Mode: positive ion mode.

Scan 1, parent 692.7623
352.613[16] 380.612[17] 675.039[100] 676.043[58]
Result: Likely inorganic or metal-containing ion. A better scan would help confirm this. RT = 4520 s

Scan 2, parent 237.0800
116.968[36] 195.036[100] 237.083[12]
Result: Probably not a sample metabolite as such: calcium adduct ion, CaC8H21O3S+. RT = 4463 s

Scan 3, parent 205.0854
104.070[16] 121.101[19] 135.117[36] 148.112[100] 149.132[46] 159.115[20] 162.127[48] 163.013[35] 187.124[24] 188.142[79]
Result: Best ion formula, uncertain: C12H13O3+. A better scan would help confirm this. RT = 4520 s

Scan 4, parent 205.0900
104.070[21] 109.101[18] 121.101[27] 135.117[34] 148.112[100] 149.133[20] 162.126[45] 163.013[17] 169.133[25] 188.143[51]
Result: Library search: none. Formula: undetermined. Low-mass fragments fit 109.101 C8H13+. RT = 4458 s

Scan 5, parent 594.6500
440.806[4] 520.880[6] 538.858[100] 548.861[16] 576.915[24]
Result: Best ion formula, uncertain: C40H84NO+. A better scan would help confirm this. RT = 4465 s

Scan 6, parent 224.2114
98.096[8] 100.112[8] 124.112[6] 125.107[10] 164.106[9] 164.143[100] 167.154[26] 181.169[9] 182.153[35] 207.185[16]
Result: Ion C13H26N3+, likely [M+H]+ of C13H25N3; structure open. RT = 4505 s.
Structure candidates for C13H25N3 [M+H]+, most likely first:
- CC(C)C1N2CC3(C)CN1CC(C)(C2)C3N 11%
- not listed 89%
Fragment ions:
- 98.096 C6H12N+
- 100.112 C6H14N+
- 124.112 C8H14N+
- 125.107 C7H13N2+ (loss of C6H13N)
- 164.143 C11H18N+ (loss of C2H8N2)
- 167.154 C10H19N2+ (loss of C3H7N)
- 181.169 C11H21N2+ (loss of C2H5N)
- 207.185 C13H23N2+ (loss of NH3)

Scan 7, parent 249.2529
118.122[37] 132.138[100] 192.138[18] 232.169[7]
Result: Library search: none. Formula: undetermined. Low-mass fragments fit 132.138 C7H18NO+, 118.122 C6H16NO+. RT = 4514 s

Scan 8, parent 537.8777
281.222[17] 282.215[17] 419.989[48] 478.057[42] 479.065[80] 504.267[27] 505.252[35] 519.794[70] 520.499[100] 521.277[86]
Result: Likely inorganic or metal-containing ion. A better scan would help confirm this. RT = 4489 s

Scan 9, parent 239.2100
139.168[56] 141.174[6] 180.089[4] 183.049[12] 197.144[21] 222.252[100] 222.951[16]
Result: The ion is C14H27N2O+. A better scan would help confirm this. Some main peaks are unassigned, so the spectrum may be mixed. RT = 4521 s

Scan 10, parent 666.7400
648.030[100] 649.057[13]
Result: Likely inorganic or metal-containing ion. A better scan would help confirm this. RT = 4478 s

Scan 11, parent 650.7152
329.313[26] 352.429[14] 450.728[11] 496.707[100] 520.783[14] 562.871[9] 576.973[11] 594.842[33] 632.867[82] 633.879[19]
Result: The ion is C44H92NO+. A better scan would help confirm this. RT = 4483 s

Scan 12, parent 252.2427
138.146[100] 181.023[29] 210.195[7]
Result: The ion is C15H30N3+. A better scan would help confirm this. Some main peaks are unassigned, so the spectrum may be mixed. RT = 4498 s

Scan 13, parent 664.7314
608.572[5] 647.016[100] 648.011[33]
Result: Likely inorganic or metal-containing ion. A better scan would help confirm this. RT = 4508 s

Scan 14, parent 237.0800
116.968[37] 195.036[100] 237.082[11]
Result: Probably not a sample metabolite as such: calcium adduct ion, CaC8H21O3S+. RT = 4524 s

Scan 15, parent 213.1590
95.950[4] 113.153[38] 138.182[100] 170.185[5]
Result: Best ion formula, uncertain: C11H21N2O2+. Some main peaks are unassigned, so the spectrum may be mixed. RT = 4466 s

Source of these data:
Source: Homo sapiens
Mass spectrometer: LTQ Orbitrap Velos
Method: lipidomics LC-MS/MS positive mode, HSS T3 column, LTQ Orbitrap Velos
Treatment: icMERS-CoV infection
Material: primary human airway epithelial cells
Time: 48 h
Title: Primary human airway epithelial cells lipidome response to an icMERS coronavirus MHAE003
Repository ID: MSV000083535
